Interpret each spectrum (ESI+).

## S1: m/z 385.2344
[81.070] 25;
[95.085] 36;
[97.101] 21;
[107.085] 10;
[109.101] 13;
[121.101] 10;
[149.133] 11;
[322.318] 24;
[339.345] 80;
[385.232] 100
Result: Ion formula C22H34NaO4+; adduct and structure open. Likely class: Benzene and substituted derivatives. This ion alone may not settle the call. Confidence 0.98. Eluted at 11.4 min.
Peak assignments: 385.232 precursor | 149.133 C11H17+ | 121.101 C9H13+ | 109.101 C8H13+ | 107.085 C8H11+ | 97.101 C7H13+ | 95.085 C7H11+ | 81.070 C6H9+

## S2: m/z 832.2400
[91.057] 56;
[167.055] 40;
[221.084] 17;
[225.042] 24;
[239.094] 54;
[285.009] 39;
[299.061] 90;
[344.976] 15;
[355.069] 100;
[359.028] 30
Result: Reads as siloxane background ion. Confidence 0.95. Eluted at 11.1 min.

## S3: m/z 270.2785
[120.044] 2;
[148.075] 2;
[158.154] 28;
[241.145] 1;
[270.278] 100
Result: Ion C17H36NO+, likely [M+H]+ of C17H35NO; structure open. Confidence 0.89. Eluted at 11.2 min.
Peak assignments: 270.278 precursor | 158.154 C9H20NO+
Structure candidates for C17H35NO [M+H]+, most likely first: 42% N-octylnonanamide, CCCCCCCCNC(=O)CCCCCCCC | 4% 7-methyl-N-octyloctanamide, CCCCCCCCNC(=O)CCCCCC(C)C | 54% other

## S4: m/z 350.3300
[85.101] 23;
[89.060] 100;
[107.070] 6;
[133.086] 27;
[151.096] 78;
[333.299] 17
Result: Low-mass fragments fit 133.086 C6H13O3+, 107.070 C4H11O3+, 89.060 C4H9O2+, 85.101 C6H13+. Often a marker: 133.086 (polyethylene glycol unit), 89.060 (polyethylene glycol unit); isomers are possible. Eluted at 11.1 min.

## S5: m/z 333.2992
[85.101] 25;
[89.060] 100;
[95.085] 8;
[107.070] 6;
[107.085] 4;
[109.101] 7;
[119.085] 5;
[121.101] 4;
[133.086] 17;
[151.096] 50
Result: Tentatively 2-[2-(2-tridecoxyethoxy)ethoxy]ethanol, CCCCCCCCCCCCCOCCOCCOCCO or a related isomer (C19H40O4, [M+H]+). Likely class: Organooxygen compounds. Confidence 0.51. Eluted at 11.0 min.
Peak assignments: 151.096 C6H15O4+ | 121.101 C9H13+ | 119.085 C9H11+ | 109.101 C8H13+ | 107.085 C8H11+ | 107.070 C4H11O3+ | 95.085 C7H11+ | 85.101 C6H13+
Structure candidates for C19H40O4 [M+H]+, most likely first: 18% 2-[2-(2-tridecoxyethoxy)ethoxy]ethanol, CCCCCCCCCCCCCOCCOCCOCCO | 82% other

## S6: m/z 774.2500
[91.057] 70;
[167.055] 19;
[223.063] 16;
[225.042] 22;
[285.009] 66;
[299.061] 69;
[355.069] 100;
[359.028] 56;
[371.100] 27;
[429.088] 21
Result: Reads as siloxane background ion. Confidence 0.95. Eluted at 11.1 min.

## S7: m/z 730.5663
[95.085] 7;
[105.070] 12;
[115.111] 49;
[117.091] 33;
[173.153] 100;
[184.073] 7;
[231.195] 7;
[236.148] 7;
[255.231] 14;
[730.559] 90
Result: Low-mass fragments fit 173.153 C10H21O2+, 117.091 C6H13O2+, 115.111 C7H15O+, 105.070 C8H9+, 95.085 C7H11+. Eluted at 11.1 min.

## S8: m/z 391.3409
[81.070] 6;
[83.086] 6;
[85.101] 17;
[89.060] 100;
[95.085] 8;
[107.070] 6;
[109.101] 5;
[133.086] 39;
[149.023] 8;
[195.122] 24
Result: Tentatively 2-[2-[2-(2-tetradecoxyethoxy)ethoxy]ethoxy]ethanol, CCCCCCCCCCCCCCOCCOCCOCCOCCO or a related isomer (C22H46O5, [M+H]+). Confidence 0.69. Eluted at 11.3 min.
Peak assignments: 195.122 C8H19O5+ | 109.101 C8H13+ | 107.070 C4H11O3+ | 95.085 C7H11+ | 85.101 C6H13+ | 83.086 C6H11+ | 81.070 C6H9+
Structure candidates for C22H46O5 [M+H]+, most likely first: 69% 2-[2-[2-(2-tetradecoxyethoxy)ethoxy]ethoxy]ethanol, CCCCCCCCCCCCCCOCCOCCOCCOCCO | 31% other

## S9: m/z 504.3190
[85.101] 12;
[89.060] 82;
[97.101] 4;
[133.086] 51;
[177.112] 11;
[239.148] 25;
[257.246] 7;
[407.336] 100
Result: [M+NH4]+ of C22H46O9S; probably C12-alkyl-5-ethoxy-sulfate, CCCCCCCCCCCCOCCOCCOCCOCCOCCOS(=O)(=O)O or a near isomer. Confidence 0.74. Eluted at 11.2 min.
Peak assignments: 407.336 C22H47O6+ | 239.148 C10H23O6+ | 177.112 C8H17O4+ | 133.086 C6H13O3+ | 97.101 C7H13+ | 89.060 C4H9O2+ | 85.101 C6H13+
Structure candidates for C22H46O9S [M+NH4]+, most likely first: 74% C12-alkyl-5-ethoxy-sulfate, CCCCCCCCCCCCOCCOCCOCCOCCOCCOS(=O)(=O)O | 26% other

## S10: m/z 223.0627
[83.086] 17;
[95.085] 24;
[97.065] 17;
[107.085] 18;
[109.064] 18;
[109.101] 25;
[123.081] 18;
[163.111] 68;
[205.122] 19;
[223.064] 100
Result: Low-mass fragments fit 109.064 C7H9O+, 107.085 C8H11+, 97.065 C6H9O+, 95.085 C7H11+. Eluted at 11.2 min.

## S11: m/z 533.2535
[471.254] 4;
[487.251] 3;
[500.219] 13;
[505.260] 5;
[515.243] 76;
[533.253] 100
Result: Ion C33H33N4O3+, likely [M+H]+ of C33H32N4O3; structure open. Likely class: Tetrapyrroles and derivatives. Confidence 0.81. Eluted at 11.4 min.
Peak assignments: 533.253 precursor | 515.243 C33H31N4O2+ | 505.260 C32H33N4O2+ | 500.219 C32H28N4O2+• | 471.254 C32H31N4+

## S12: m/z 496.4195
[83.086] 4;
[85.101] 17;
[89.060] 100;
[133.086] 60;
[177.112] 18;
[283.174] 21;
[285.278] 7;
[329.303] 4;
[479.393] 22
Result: Tentatively 3,6,9,12,15,18-Hexaoxadotriacontan-1-ol, CCCCCCCCCCCCCCOCCOCCOCCOCCOCCOCCO or a related isomer (C26H54O7, [M+NH4]+). Likely class: Organooxygen compounds. Confidence 0.59. Eluted at 11.3 min.
Peak assignments: 479.393 C26H55O7+ | 283.174 C12H27O7+ | 85.101 C6H13+ | 83.086 C6H11+
Structure candidates for C26H54O7 [M+NH4]+, most likely first: 59% 3,6,9,12,15,18-Hexaoxadotriacontan-1-ol, CCCCCCCCCCCCCCOCCOCCOCCOCCOCCOCCO | 41% other

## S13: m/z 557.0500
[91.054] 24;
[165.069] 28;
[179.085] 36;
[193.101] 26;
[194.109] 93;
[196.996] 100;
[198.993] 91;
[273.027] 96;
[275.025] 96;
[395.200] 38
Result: Low-mass fragments fit 91.054 C7H7+. Often a marker: 91.054 (benzyl or tropylium); isomers are possible. Eluted at 11.2 min.

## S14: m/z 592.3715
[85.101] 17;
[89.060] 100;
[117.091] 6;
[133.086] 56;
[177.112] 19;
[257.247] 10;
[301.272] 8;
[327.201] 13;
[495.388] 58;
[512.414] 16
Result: Tentatively CCCCCCCCCCCCOCCOCCOCCOCCOCCOCCOCCOS(=O)(=O)O or a related isomer (C26H54O11S, [M+NH4]+). Confidence 0.57. Eluted at 11.4 min.
Peak assignments: 495.388 C26H55O8+ | 327.201 C14H31O8+ | 257.247 C16H33O2+ | 177.112 C8H17O4+ | 133.086 C6H13O3+ | 117.091 C6H13O2+ | 89.060 C4H9O2+ | 85.101 C6H13+
Structure candidates for C26H54O11S [M+NH4]+, most likely first: 57% CCCCCCCCCCCCOCCOCCOCCOCCOCCOCCOCCOS(=O)(=O)O | 43% other

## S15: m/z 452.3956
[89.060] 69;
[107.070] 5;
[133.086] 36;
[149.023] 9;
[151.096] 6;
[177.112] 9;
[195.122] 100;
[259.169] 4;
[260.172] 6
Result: Ion C24H54NO6+, likely [M+NH4]+ of C24H50O6; structure open. Confidence 0.88. Eluted at 11.1 min.
Peak assignments: 195.122 C8H19O5+ | 151.096 C6H15O4+ | 107.070 C4H11O3+
Structure candidates for C24H50O6 [M+NH4]+, most likely first: 10% CCCCCCCCCCCCCCOCCOCCOCCOCCOCCO | 90% other

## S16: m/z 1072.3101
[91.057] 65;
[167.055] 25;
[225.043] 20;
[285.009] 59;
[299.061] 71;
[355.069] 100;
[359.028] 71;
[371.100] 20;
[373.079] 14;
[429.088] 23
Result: Reads as siloxane background ion. Confidence 0.95. Eluted at 11.1 min.

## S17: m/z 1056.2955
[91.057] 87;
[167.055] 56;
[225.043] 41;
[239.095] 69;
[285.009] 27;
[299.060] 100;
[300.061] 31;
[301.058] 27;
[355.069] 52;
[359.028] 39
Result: Reads as siloxane background ion. Confidence 0.95. Eluted at 11.4 min.

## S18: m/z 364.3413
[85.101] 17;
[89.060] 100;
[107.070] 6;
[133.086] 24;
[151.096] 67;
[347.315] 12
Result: Tentatively 2-[2-(2-tetradecoxyethoxy)ethoxy]ethanol, CCCCCCCCCCCCCCOCCOCCOCCO or a related isomer (C20H42O4, [M+NH4]+). Confidence 0.61. Eluted at 11.3 min.
Peak assignments: 347.315 C20H43O4+ | 151.096 C6H15O4+ | 107.070 C4H11O3+ | 85.101 C6H13+
Structure candidates for C20H42O4 [M+NH4]+, most likely first: 61% 2-[2-(2-tetradecoxyethoxy)ethoxy]ethanol, CCCCCCCCCCCCCCOCCOCCOCCO | 39% other

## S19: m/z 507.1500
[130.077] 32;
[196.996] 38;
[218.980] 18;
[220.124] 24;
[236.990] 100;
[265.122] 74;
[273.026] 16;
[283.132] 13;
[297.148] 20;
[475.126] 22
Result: Likely calcium adduct ion: CaC15H35N2O12S+. Confidence 0.63. Eluted at 11.1 min.

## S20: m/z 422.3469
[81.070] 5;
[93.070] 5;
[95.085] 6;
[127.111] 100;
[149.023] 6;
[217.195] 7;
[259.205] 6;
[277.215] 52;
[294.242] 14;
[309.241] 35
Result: Ion C22H48NO6+, likely [M+NH4]+ of C22H44O6; structure open. A better scan would help confirm this. Confidence 0.78. Eluted at 11.1 min.
Peak assignments: 309.241 C19H33O3+ | 217.195 C16H25+ | 127.111 C8H15O+ | 95.085 C7H11+ | 93.070 C7H9+ | 81.070 C6H9+
Structure candidates for C22H44O6 [M+NH4]+, most likely first: 19% 2-[2-[2-(2-dodecoxyethoxy)ethoxy]ethoxy]ethyl acetate, CCCCCCCCCCCCOCCOCCOCCOCCOC(C)=O | 11% methyl 3-[2-[2-(2-dodecoxyethoxy)ethoxy]ethoxy]propanoate, CCCCCCCCCCCCOCCOCCOCCOCCC(=O)OC | 70% other

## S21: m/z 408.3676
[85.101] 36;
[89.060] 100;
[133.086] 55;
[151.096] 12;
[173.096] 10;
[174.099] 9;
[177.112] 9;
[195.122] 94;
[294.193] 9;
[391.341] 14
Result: Tentatively 2-[2-[2-(2-tetradecoxyethoxy)ethoxy]ethoxy]ethanol, CCCCCCCCCCCCCCOCCOCCOCCOCCO or a related isomer (C22H46O5, [M+NH4]+). Confidence 0.67. Eluted at 11.3 min.
Peak assignments: 391.341 C22H47O5+ | 195.122 C8H19O5+ | 151.096 C6H15O4+ | 85.101 C6H13+
Structure candidates for C22H46O5 [M+NH4]+, most likely first: 67% 2-[2-[2-(2-tetradecoxyethoxy)ethoxy]ethoxy]ethanol, CCCCCCCCCCCCCCOCCOCCOCCOCCO | 33% other

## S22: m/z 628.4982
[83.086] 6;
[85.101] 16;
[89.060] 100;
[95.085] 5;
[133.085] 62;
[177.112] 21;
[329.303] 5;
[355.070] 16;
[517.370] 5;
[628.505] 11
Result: Tentatively CCCCCCCCCCCCCCOCCOCCOCCOCCOCCOCCOCCOCCOCCO or a related isomer (C32H66O10, [M+NH4]+). Confidence 0.60. Eluted at 11.3 min.
Peak assignments: 628.505 precursor | 177.112 C8H17O4+ | 133.085 C6H13O3+ | 95.085 C7H11+ | 89.060 C4H9O2+ | 85.101 C6H13+ | 83.086 C6H11+
Structure candidates for C32H66O10 [M+NH4]+, most likely first: 60% CCCCCCCCCCCCCCOCCOCCOCCOCCOCCOCCOCCOCCOCCO | 40% other

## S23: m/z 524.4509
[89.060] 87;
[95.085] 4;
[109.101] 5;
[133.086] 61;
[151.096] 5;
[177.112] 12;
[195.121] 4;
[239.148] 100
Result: Ion C28H62NO7+, likely [M+NH4]+ of C28H58O7; structure open. Confidence 0.77. Eluted at 11.2 min.
Peak assignments: 239.148 C10H23O6+ | 195.121 C8H19O5+ | 151.096 C6H15O4+ | 109.101 C8H13+ | 95.085 C7H11+
Structure candidates for C28H58O7 [M+NH4]+, most likely first: 24% CCCCCCCCCCCCCCCCOCCOCCOCCOCCOCCOCCO | 3% CCCCCCCCCCCCCCCCC(O)COCCOCCOCCOCCOCCO (in silico) | 73% other

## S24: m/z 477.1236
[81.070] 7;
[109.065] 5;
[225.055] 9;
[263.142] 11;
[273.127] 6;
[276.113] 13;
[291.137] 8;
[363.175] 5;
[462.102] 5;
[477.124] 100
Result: Reads as metal adduct ion. Confidence 0.55. Eluted at 11.4 min.

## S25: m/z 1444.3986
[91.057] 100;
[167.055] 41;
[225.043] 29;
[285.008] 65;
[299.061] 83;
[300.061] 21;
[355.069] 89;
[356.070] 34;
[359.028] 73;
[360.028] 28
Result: Reads as siloxane background ion. Confidence 0.95. Eluted at 11.4 min.

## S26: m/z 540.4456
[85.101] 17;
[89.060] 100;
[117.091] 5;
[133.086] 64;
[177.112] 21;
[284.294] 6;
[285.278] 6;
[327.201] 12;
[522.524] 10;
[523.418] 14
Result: Tentatively CCCCCCCCCCCCCCOCCOCCOCCOCCOCCOCCOCCO or a related isomer (C28H58O8, [M+NH4]+). Confidence 0.51. Eluted at 11.3 min.
Peak assignments: 523.418 C28H59O8+ | 327.201 C14H31O8+ | 285.278 C18H37O2+ | 284.294 C18H38NO+ | 117.091 C6H13O2+ | 85.101 C6H13+
Structure candidates for C28H58O8 [M+NH4]+, most likely first: 51% CCCCCCCCCCCCCCOCCOCCOCCOCCOCCOCCOCCO | 49% other

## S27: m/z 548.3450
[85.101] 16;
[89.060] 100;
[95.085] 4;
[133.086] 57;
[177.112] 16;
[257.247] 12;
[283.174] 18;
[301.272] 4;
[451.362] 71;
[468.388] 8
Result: Tentatively CCCCCCCCCCCCOCCOCCOCCOCCOCCOCCOS(=O)(=O)O or a related isomer (C24H50O10S, [M+NH4]+). Confidence 0.70. Eluted at 11.3 min.
Peak assignments: 451.362 C24H51O7+ | 301.272 C18H37O3+ | 283.174 C12H27O7+ | 257.247 C16H33O2+ | 177.112 C8H17O4+ | 133.086 C6H13O3+ | 95.085 C7H11+ | 89.060 C4H9O2+ | 85.101 C6H13+
Structure candidates for C24H50O10S [M+NH4]+, most likely first: 70% CCCCCCCCCCCCOCCOCCOCCOCCOCCOCCOS(=O)(=O)O | 30% other

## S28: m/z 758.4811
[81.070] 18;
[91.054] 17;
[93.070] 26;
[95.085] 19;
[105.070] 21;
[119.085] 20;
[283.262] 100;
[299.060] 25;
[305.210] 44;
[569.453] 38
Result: Low-mass fragments fit 119.085 C9H11+, 105.070 C8H9+, 95.085 C7H11+, 93.070 C7H9+, 91.054 C7H7+, 81.070 C6H9+. Often a marker: 91.054 (benzyl or tropylium); isomers are possible. Eluted at 11.3 min.

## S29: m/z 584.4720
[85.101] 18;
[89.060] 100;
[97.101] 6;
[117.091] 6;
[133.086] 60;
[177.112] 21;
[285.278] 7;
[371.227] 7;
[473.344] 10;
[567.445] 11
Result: Tentatively CCCCCCCCCCCCCCOCCOCCOCCOCCOCCOCCOCCOCCO or a related isomer (C30H62O9, [M+NH4]+). Likely class: Organooxygen compounds. Confidence 0.65. Eluted at 11.3 min.
Peak assignments: 567.445 C30H63O9+ | 371.227 C16H35O9+ | 285.278 C18H37O2+ | 177.112 C8H17O4+ | 133.086 C6H13O3+ | 117.091 C6H13O2+ | 97.101 C7H13+ | 89.060 C4H9O2+ | 85.101 C6H13+
Structure candidates for C30H62O9 [M+NH4]+, most likely first: 65% CCCCCCCCCCCCCCOCCOCCOCCOCCOCCOCCOCCOCCO | 35% other

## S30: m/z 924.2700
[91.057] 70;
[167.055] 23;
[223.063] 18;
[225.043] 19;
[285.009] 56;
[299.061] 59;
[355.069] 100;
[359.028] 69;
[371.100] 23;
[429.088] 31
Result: Reads as siloxane background ion. Confidence 0.95. Eluted at 11.2 min.

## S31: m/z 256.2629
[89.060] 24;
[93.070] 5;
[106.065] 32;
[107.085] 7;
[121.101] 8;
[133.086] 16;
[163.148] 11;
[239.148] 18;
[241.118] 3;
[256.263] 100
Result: Ion formula C16H34NO+; adduct and structure open. A better scan would help confirm this. Eluted at 11.2 min.

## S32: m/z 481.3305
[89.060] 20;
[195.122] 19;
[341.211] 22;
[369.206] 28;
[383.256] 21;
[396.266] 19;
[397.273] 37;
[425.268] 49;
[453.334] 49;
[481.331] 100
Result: Tentative composition C31H45O4+. Confidence 0.72. Eluted at 11.4 min.
Peak assignments: 481.331 precursor | 453.334 C30H45O3+ | 425.268 C27H37O4+ | 397.273 C26H37O3+ | 396.266 C26H36O3+• | 369.206 C23H29O4+ | 341.211 C22H29O3+

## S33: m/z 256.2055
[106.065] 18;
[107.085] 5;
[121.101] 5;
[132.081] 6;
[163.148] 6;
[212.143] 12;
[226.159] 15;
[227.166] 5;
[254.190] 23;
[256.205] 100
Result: Ion formula C18H26N+; adduct and structure open. Confidence 0.93. Eluted at 11.1 min.
Peak assignments: 256.205 precursor | 227.166 C16H21N+• | 226.159 C16H20N+ | 212.143 C15H18N+ | 163.148 C12H19+ | 132.081 C9H10N+ | 121.101 C9H13+ | 107.085 C8H11+ | 106.065 C7H8N+

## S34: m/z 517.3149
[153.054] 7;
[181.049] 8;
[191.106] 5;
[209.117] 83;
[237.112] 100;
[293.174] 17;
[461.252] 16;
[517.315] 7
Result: Ion C30H45O7+, likely [M+H]+ of C30H44O7; structure open. Confidence 0.72. Eluted at 11.0 min.
Peak assignments: 517.315 precursor | 461.252 C26H37O7+ | 293.174 C17H25O4+ | 237.112 C13H17O4+ | 209.117 C12H17O3+ | 191.106 C12H15O2+ | 181.049 C9H9O4+ | 153.054 C8H9O3+
